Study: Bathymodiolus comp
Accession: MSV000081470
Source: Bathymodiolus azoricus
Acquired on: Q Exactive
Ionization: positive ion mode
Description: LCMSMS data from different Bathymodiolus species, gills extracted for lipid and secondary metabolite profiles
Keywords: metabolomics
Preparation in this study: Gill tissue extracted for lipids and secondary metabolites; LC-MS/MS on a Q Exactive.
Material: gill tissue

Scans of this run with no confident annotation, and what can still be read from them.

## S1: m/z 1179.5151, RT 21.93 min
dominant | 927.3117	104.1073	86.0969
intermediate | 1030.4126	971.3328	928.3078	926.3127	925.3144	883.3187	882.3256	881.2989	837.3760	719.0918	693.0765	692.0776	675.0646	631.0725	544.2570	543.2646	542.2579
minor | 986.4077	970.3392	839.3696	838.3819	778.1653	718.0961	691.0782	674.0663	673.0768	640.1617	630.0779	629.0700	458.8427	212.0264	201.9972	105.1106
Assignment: Small ions: 104.1073 C5H14NO+, 86.0969 C5H12N+. Commonly read as 104.1073 (choline), 86.0969 (leucine or isoleucine immonium), though other structures fit.

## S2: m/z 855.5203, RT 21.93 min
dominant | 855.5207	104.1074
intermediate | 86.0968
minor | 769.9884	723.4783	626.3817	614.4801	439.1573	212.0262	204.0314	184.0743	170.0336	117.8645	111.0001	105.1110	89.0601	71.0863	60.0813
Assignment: Small ions: 104.1074 C5H14NO+, 86.0968 C5H12N+. Commonly read as 104.1074 (choline), though other structures fit.

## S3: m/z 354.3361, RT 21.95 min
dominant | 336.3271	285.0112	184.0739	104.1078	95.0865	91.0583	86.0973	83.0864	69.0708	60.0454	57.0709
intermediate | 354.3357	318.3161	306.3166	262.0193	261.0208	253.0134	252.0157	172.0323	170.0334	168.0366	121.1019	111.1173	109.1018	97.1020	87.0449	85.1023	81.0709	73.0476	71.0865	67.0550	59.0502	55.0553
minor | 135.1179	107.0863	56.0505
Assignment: Mass differences fit H2O to 336.3271, 2 H2O to 318.3161. Small ions: 135.1179 C10H15+, 121.1019 C9H13+, 111.1173 C8H15+, 109.1018 C8H13+, 107.0863 C8H11+, 104.1078 C5H14NO+, 97.1020 C7H13+, 95.0865 C7H11+, 87.0449 C4H7O2+, 86.0973 C5H12N+, 83.0864 C6H11+, 67.0550 C5H7+. Commonly read as 104.1078 (choline), though other structures fit.

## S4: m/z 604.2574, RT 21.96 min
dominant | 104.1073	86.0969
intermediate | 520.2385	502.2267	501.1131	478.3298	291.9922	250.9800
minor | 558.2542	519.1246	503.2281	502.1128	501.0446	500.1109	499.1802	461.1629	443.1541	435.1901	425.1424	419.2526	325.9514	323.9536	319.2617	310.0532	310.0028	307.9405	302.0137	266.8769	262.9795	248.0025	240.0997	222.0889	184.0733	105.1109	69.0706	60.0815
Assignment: Small ions: 104.1073 C5H14NO+, 86.0969 C5H12N+. Commonly read as 104.1073 (choline), though other structures fit.

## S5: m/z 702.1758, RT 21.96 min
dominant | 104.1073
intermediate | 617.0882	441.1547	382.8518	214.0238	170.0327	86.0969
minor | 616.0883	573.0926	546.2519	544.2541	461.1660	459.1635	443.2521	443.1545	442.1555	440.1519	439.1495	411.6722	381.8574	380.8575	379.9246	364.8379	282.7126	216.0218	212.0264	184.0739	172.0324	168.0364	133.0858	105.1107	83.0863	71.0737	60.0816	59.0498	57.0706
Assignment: Small ions: 104.1073 C5H14NO+, 86.0969 C5H12N+. Commonly read as 104.1073 (choline), though other structures fit.

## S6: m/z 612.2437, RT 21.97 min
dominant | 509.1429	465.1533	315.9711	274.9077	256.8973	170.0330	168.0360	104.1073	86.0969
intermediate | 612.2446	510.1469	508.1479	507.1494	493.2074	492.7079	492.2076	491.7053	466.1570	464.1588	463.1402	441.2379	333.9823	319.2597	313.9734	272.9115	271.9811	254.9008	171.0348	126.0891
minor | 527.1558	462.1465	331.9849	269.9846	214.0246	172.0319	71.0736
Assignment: Small ions: 104.1073 C5H14NO+, 86.0969 C5H12N+. Commonly read as 104.1073 (choline), though other structures fit.

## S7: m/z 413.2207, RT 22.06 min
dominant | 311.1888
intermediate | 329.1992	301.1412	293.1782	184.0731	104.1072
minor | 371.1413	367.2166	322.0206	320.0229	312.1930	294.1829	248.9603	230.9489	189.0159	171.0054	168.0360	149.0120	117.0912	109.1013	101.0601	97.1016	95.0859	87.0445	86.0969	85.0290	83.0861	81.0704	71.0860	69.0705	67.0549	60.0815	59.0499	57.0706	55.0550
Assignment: Small ions: 104.1072 C5H14NO+, 69.0705 C5H9+, 59.0499 C3H7O+.

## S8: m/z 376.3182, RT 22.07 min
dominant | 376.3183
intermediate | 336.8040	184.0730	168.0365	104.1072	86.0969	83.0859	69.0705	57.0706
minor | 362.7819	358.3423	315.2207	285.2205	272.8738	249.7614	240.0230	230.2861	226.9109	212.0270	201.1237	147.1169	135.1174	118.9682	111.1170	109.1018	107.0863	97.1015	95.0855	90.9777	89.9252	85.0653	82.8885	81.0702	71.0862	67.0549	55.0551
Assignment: Small ions: 147.1169 C11H15+, 135.1174 C10H15+, 111.1170 C8H15+, 109.1018 C8H13+, 107.0863 C8H11+, 104.1072 C5H14NO+, 97.1015 C7H13+, 95.0855 C7H11+, 86.0969 C5H12N+, 85.0653 C5H9O+, 83.0859 C6H11+, 81.0702 C6H9+, 71.0862 C5H11+, 69.0705 C5H9+, 67.0549 C5H7+, 57.0706 C4H9+. Commonly read as 104.1072 (choline), though other structures fit.

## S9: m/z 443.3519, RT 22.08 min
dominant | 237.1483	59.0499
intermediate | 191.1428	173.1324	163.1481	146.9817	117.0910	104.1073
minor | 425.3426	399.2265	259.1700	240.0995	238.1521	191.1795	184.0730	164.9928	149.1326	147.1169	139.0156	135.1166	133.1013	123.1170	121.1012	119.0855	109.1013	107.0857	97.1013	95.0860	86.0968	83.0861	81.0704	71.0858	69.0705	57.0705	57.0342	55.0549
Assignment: Ion C29H47O3+, likely [M+H]+ of C29H46O3; structure open. (p = 0.86).
Peak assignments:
  m/z 57.0705 C4H9+
  m/z 59.0499 C3H7O+
  m/z 69.0705 C5H9+
  m/z 81.0704 C6H9+
  m/z 83.0861 C6H11+
  m/z 95.0860 C7H11+
  m/z 107.0857 C8H11+
  m/z 109.1013 C8H13+
  m/z 117.0910 C6H13O2+
  m/z 121.1012 C9H13+
  m/z 133.1013 C10H13+
  m/z 135.1166 C10H15+
  m/z 147.1169 C11H15+
  m/z 149.1326 C11H17+
  m/z 163.1481 C12H19+
  m/z 173.1324 C13H17+
  m/z 191.1428 C13H19O+
  m/z 191.1795 C14H23+
  m/z 237.1483 C14H21O3+
  m/z 425.3426 C29H45O2+

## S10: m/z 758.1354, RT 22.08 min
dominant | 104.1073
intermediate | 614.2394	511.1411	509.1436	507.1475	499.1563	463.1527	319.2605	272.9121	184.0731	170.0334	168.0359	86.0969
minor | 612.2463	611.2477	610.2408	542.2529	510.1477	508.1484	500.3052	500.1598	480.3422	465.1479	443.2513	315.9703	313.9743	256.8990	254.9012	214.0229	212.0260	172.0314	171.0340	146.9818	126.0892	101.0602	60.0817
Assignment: Small ions: 104.1073 C5H14NO+, 101.0602 C5H9O2+, 86.0969 C5H12N+. Commonly read as 104.1073 (choline), though other structures fit.

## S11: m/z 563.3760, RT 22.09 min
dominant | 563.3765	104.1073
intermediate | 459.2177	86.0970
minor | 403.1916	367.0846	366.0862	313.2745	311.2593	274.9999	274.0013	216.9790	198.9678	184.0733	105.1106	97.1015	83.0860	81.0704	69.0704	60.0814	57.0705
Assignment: Small ions: 104.1073 C5H14NO+, 86.0970 C5H12N+. Commonly read as 104.1073 (choline), though other structures fit.

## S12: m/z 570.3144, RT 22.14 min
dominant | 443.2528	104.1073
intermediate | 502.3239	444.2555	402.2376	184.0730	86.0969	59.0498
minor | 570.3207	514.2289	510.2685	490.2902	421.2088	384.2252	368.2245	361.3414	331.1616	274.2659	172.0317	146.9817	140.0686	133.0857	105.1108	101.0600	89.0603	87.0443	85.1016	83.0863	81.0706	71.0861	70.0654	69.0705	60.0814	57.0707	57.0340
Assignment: Small ions: 104.1073 C5H14NO+, 89.0603 C4H9O2+, 87.0443 C4H7O2+, 86.0969 C5H12N+, 59.0498 C3H7O+. Commonly read as 104.1073 (choline), though other structures fit.

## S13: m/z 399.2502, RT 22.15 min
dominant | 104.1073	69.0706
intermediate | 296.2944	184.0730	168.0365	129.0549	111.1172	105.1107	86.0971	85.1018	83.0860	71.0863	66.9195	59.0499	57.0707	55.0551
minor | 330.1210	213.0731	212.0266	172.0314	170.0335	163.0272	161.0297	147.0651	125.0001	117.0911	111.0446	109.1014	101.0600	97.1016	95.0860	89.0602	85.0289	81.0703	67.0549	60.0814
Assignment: Small ions: 129.0549 C6H9O3+, 111.1172 C8H15+, 109.1014 C8H13+, 104.1073 C5H14NO+, 101.0600 C5H9O2+, 95.0860 C7H11+, 86.0971 C5H12N+, 85.1018 C6H13+, 85.0289 C4H5O2+, 83.0860 C6H11+, 81.0703 C6H9+, 71.0863 C5H11+, 69.0706 C5H9+, 67.0549 C5H7+, 59.0499 C3H7O+, 57.0707 C4H9+, 55.0551 C4H7+. Commonly read as 104.1073 (choline), though other structures fit.

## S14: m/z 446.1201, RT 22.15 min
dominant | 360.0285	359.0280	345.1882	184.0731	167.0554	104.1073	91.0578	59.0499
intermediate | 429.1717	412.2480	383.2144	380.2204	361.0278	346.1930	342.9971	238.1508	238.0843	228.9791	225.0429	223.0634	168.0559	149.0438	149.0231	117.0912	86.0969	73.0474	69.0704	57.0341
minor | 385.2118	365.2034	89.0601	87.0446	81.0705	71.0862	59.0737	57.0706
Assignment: Small ions: 117.0912 C6H13O2+, 104.1073 C5H14NO+, 89.0601 C4H9O2+, 86.0969 C5H12N+, 81.0705 C6H9+, 69.0704 C5H9+, 59.0499 C3H7O+, 57.0706 C4H9+, 57.0341 C3H5O+. Commonly read as 104.1073 (choline), though other structures fit. Candidate ion formulas, none certain: C21H24N3O4S2+ (score 0.32, explains 69%).

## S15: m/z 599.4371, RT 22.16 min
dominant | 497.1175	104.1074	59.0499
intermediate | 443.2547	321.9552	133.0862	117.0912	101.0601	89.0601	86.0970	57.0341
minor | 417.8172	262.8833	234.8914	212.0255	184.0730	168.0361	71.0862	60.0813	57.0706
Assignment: Small ions: 133.0862 C6H13O3+, 117.0912 C6H13O2+, 104.1074 C5H14NO+, 101.0601 C5H9O2+, 89.0601 C4H9O2+, 86.0970 C5H12N+, 59.0499 C3H7O+, 57.0341 C3H5O+. Commonly read as 104.1074 (choline), though other structures fit.

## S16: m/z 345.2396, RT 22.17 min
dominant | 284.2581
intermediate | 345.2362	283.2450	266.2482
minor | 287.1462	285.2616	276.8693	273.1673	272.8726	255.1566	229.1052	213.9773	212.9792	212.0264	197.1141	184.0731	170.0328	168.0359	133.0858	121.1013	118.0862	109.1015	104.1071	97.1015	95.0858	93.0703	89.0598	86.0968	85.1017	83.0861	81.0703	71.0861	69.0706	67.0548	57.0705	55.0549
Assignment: Small ions: 104.1071 C5H14NO+, 83.0861 C6H11+, 69.0706 C5H9+.
